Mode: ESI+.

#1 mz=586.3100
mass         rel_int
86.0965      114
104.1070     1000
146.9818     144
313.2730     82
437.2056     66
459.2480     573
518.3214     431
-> Fragments with one fitting formula: 104.1070 C5H14NO+, 86.0965 C5H12N+. Commonly read as 104.1070 (choline), though other structures fit. Formula: undetermined. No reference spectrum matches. Retention time: 5.1 min.

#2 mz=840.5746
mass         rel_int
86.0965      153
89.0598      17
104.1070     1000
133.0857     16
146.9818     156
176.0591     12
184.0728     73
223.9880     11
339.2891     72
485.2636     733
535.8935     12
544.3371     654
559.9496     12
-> Tentatively the lipid PS 40:4 (C46H82NO10P, [M+H]+). The call may need more than this one scan. Retention time: 5.2 min.

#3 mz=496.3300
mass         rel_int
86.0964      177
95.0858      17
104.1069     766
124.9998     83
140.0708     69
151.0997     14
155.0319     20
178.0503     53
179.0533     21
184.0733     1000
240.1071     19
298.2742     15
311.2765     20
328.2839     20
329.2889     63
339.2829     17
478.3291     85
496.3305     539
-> Fragments with one fitting formula: 104.1069 C5H14NO+, 86.0964 C5H12N+. Commonly read as 104.1069 (choline), though other structures fit. Formula: undetermined. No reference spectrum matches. Retention time: 5.3 min.

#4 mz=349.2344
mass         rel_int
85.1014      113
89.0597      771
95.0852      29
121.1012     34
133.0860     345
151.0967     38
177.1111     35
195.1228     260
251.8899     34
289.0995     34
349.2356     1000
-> Peaks explained: 151.0967 C6H15O4+, 121.1012 C9H13+, 85.1014 C6H13+. Ion formula probably C19H34NaO4+. Retention time: 5.3 min.

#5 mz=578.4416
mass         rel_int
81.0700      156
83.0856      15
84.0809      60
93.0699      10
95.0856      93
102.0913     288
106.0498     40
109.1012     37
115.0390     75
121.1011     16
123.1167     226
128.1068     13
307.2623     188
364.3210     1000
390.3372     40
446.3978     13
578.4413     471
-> Assigned ions: 364.3210 C23H42NO2+, 307.2623 C20H35O2+, 123.1167 C9H15+, 102.0913 C5H12NO+, 95.0856 C7H11+, 81.0700 C6H9+. Ion formula probably C34H60NO6+. Retention time: 5.5 min.

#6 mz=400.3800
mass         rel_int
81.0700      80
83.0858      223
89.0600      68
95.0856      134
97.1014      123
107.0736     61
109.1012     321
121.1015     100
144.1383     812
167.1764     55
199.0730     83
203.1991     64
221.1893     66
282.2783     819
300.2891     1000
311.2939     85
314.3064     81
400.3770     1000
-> Main product ions: 300.2891 C18H38NO2+, 282.2783 C18H36NO+, 144.1383 C8H18NO+, 109.1012 C8H13+, 95.0856 C7H11+, 83.0858 C6H11+. Likely formula C24H49NO3 ([M+H]+, ion C24H50NO3+). Retention time: 5.5 min.

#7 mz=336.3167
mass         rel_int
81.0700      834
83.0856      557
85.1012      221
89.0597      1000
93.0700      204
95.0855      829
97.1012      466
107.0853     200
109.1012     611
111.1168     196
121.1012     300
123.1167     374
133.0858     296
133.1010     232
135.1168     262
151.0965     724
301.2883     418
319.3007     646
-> Fragments with one fitting formula: 95.0855 C7H11+, 89.0597 C4H9O2+, 81.0700 C6H9+. Commonly read as 89.0597 (polyethylene glycol unit), though other structures fit. Formula: undetermined. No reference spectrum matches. Retention time: 5.5 min.

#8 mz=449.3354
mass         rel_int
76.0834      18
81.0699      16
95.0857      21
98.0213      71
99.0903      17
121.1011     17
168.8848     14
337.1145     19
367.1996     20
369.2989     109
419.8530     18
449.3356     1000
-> Fragments with one fitting formula: 121.1011 C9H13+, 95.0857 C7H11+, 81.0699 C6H9+. Formula: undetermined. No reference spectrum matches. Retention time: 5.6 min.

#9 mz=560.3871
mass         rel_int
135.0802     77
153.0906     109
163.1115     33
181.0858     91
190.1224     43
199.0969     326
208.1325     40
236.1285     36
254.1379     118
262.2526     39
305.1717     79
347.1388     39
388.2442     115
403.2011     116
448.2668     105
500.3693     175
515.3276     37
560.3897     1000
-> Neutral losses: C2H7N to 515.3276, C2H4O2 to 500.3693. Formula: undetermined. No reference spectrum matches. Retention time: 5.9 min.

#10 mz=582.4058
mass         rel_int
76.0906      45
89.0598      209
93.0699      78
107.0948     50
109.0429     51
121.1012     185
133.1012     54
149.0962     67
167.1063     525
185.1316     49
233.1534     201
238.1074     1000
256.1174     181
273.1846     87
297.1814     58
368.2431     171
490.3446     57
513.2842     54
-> Fragments with one fitting formula: 121.1012 C9H13+, 93.0699 C7H9+, 89.0598 C4H9O2+. Commonly read as 89.0598 (polyethylene glycol unit), though other structures fit. Formula: undetermined. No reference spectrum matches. Retention time: 5.9 min.

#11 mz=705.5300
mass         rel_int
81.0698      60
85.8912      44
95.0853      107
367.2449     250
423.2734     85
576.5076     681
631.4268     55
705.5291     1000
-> Fragments with one fitting formula: 95.0853 C7H11+, 81.0698 C6H9+. Formula: undetermined. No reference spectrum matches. Retention time: 6.1 min.

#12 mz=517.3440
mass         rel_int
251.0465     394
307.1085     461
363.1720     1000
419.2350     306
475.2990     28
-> Assigned ions: 363.1720 C20H28O4P+, 307.1085 C16H20O4P+, 251.0465 C12H12O4P+. Ion formula probably C31H50O4P+. Retention time: 6.2 min.
Possible structures for C31H49O4P [M+H]+ (probability): CC(C)OP(=O)(Oc1ccc(C(C)(C)C)cc1C(C)(C)C)Oc1ccc(C(C)(C)C)cc1C(C)(C)C (in silico): 0.12; not listed: 0.88

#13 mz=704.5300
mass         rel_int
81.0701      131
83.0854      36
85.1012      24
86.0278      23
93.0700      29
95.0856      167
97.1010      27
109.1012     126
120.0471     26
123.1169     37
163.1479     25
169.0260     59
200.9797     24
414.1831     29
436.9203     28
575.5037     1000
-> Fragments with one fitting formula: 109.1012 C8H13+, 95.0856 C7H11+, 81.0701 C6H9+. Formula: undetermined. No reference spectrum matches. Retention time: 6.3 min.

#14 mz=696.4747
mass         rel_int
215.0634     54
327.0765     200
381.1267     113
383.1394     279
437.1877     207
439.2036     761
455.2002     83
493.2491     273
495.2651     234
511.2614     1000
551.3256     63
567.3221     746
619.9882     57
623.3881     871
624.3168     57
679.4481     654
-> Neutral losses: NH3 to 679.4481. Assigned ions: 623.3881 C38H56O5P+, 511.2614 C30H40O5P+. Ion formula probably C42H67NO5P+. Retention time: 6.5 min.

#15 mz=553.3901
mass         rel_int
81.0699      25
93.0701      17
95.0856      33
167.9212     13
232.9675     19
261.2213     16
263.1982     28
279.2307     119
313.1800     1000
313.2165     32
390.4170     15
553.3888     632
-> Likely CCCCCCCCCCCCOC(=O)CCSCCC(=O)OCCCCCCC(O)CCCCC or a close isomer (C30H58O5S, [M+Na]+). Another ion of the same compound would help confirm this. Retention time: 6.5 min.

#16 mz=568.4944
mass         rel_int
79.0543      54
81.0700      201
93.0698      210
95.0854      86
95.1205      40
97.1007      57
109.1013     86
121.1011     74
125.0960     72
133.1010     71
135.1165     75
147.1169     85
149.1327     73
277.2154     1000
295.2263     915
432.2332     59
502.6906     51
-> Fragments: 295.2263 C18H31O3+, 277.2154 C18H29O2+. Likely formula C34H62O5 ([M+NH4]+, ion C34H66NO5+). Retention time: 6.7 min.

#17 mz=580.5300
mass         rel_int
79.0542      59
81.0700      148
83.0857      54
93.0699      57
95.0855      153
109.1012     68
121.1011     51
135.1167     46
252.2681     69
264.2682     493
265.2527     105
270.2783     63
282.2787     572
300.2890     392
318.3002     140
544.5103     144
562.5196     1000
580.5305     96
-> Neutral losses: H2O to 562.5196, 2 H2O to 544.5103. Fragments: 562.5196 C36H68NO3+, 282.2787 C18H36NO+, 264.2682 C18H34N+. Tentatively the lipid Cer 36:2;O3 (C36H69NO4, [M+H]+). Retention time: 6.8 min.

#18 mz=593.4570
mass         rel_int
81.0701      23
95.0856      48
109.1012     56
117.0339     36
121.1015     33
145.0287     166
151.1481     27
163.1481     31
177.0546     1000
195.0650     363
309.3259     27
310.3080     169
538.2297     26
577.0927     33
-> Assigned ions: 195.0650 C10H11O4+, 177.0546 C10H9O3+. Ion formula probably C39H61O4+. Retention time: 7.3 min.

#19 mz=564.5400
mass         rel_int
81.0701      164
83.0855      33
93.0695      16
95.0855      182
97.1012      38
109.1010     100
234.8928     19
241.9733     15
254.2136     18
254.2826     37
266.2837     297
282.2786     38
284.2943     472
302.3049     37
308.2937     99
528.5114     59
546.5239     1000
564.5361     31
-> Main product ions: 546.5239 C36H68NO2+, 284.2943 C18H38NO+, 266.2837 C18H36N+, 109.1010 C8H13+, 95.0855 C7H11+, 81.0701 C6H9+. Tentatively the lipid Cer 36:2;O2 (C36H69NO3, [M+H]+). Retention time: 7.3 min.

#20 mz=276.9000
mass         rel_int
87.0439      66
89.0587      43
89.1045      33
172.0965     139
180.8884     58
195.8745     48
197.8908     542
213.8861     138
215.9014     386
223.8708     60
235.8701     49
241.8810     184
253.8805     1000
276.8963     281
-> Likely inorganic or metal-containing ion. Retention time: 7.9 min.

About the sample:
Source: Zea mays, Bacillus subtilis
Acquired on: Q-Exactive
Preparation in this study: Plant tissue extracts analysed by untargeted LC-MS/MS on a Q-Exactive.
Time: time point T1
Material: seed
Study: Corn Time Laps II
Tags: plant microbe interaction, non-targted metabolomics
